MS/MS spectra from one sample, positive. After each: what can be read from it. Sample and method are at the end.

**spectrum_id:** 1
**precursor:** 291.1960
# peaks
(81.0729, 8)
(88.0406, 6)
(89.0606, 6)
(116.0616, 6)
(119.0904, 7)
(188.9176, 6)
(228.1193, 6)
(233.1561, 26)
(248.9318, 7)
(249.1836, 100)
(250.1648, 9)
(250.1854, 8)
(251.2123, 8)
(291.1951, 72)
Ion C18H27O3+, likely [M+H]+ of C18H26O3; structure open. Estimated probability 0.85. Retention time: 5.7 min.
Ranked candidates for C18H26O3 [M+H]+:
- 33% Inocoterone acetate, CCC1=C2CCC3(C)C(OC(C)=O)CCC3C2CCC1=O
- 9% CCCC1=C2CCC3C(OC(C)=O)CCC3C2CCC1=O
- 6% CCCCCC1OC(C)(C)OC1C(=O)c1ccc(C)cc1
- 52% something else
Fragment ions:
- 291.1951 = C18H27O3+ (precursor)
- 249.1836 = C16H25O2+ (loss of C2H2O)

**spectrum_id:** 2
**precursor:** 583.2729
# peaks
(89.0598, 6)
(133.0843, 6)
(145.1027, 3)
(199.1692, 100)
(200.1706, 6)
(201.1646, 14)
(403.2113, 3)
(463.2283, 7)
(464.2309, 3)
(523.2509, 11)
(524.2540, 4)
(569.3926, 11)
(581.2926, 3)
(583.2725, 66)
Best ion formula, uncertain: C27H44NaO12+. This scan alone may not settle the call. Estimated probability 0.79. Retention time: 5.6 min.
Fragment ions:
- 583.2725 = C27H44NaO12+ (precursor)
- 523.2509 = C25H40NaO10+ (loss of C2H4O2)
- 199.1692 = C12H23O2+
- 89.0598 = C4H9O2+

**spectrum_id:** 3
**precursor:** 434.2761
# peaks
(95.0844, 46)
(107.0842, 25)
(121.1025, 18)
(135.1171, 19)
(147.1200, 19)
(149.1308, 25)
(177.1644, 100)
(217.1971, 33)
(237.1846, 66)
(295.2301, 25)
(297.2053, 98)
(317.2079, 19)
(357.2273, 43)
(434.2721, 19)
Ion C21H40NO8+, likely [M+NH4]+ of C21H36O8; structure open. This scan alone may not settle the call. Estimated probability 0.70. Retention time: 5.7 min.
Ranked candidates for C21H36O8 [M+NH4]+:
- 12% CC(=CCCC(C)OC1OC(CO)C(O)C(O)C1O)CCC1CC(=O)OC1(C)C
- 88% something else
Fragment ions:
- 434.2721 = C21H40NO8+ (precursor)
- 357.2273 = C19H33O6+ (loss of C2H7NO2)
- 297.2053 = C17H29O4+
- 237.1846 = C15H25O2+
- 177.1644 = C13H21+
- 135.1171 = C10H15+
- 107.0842 = C8H11+
- 95.0844 = C7H11+

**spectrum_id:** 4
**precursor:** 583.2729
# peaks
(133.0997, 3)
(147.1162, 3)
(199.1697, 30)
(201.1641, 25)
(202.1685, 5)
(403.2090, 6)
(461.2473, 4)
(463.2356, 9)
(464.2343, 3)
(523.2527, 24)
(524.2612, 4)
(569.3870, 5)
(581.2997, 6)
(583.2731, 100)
Best ion formula, uncertain: C27H44NaO12+. Estimated probability 0.58. Retention time: 5.6 min.
Fragment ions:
- 583.2731 = C27H44NaO12+ (precursor)
- 524.2612 = C27H40O10+•
- 464.2343 = C23H37NaO8+•
- 461.2473 = C24H38NaO7+
- 403.2090 = C21H32NaO6+
- 201.1641 = C15H21+
- 199.1697 = C12H23O2+
- 147.1162 = C11H15+
- 133.0997 = C10H13+

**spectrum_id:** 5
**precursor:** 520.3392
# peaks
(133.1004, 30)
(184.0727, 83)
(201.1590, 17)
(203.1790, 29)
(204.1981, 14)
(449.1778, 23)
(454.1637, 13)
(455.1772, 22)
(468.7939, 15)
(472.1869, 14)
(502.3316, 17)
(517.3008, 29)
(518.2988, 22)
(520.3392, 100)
Best ion formula, uncertain: C26H51NO7P+. Retention time: 5.7 min.

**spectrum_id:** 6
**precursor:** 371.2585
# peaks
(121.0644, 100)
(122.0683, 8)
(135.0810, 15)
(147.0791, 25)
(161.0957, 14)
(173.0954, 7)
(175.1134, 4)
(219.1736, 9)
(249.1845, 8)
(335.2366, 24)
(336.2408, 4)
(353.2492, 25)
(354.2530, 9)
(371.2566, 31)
Tentatively 3-Oxochola-1,4-dien-24-oic Acid, CC(CCC(=O)O)C1CCC2C3CCC4=CC(=O)C=CC4(C)C3CCC12C (C24H34O3, [M+H]+). Estimated probability 0.63. Retention time: 5.6 min.
Ranked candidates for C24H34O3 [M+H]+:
- 63% 3-Oxochola-1,4-dien-24-oic Acid, CC(CCC(=O)O)C1CCC2C3CCC4=CC(=O)C=CC4(C)C3CCC12C
- 37% something else
Fragment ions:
- 371.2566 = C24H35O3+ (precursor)
- 335.2366 = C24H31O+ (loss of 2 H2O)
- 249.1845 = C16H25O2+
- 219.1736 = C15H23O+
- 173.0954 = C12H13O+
- 161.0957 = C11H13O+
- 147.0791 = C10H11O+
- 135.0810 = C9H11O+
- 121.0644 = C8H9O+

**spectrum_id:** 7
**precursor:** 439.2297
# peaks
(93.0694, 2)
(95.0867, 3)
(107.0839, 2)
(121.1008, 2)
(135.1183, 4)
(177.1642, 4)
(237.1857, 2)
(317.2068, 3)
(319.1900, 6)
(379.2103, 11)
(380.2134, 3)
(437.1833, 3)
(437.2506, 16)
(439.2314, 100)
Ion C21H36NaO8+, likely [M+Na]+ of C21H36O8; structure open. Estimated probability 0.94. Retention time: 5.7 min.
Fragment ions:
- 439.2314 = C21H36NaO8+ (precursor)
- 319.1900 = C19H27O4+
- 317.2068 = C18H30NaO3+
- 237.1857 = C15H25O2+
- 177.1642 = C13H21+
- 121.1008 = C9H13+
- 93.0694 = C7H9+

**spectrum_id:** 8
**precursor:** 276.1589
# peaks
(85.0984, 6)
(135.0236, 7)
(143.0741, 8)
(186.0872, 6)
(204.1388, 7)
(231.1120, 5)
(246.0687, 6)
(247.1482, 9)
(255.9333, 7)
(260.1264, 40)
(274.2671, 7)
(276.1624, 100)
Tentative formulas, best first: C16H22NO3+ (28% of fragment height). Retention time: 5.7 min.

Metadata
Organism or sample type: Homo sapiens
MS platform: maXis
Study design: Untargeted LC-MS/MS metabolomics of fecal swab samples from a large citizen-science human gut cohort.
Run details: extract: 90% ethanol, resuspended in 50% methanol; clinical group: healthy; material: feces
Data set: AmericanGut3K dataset
Repository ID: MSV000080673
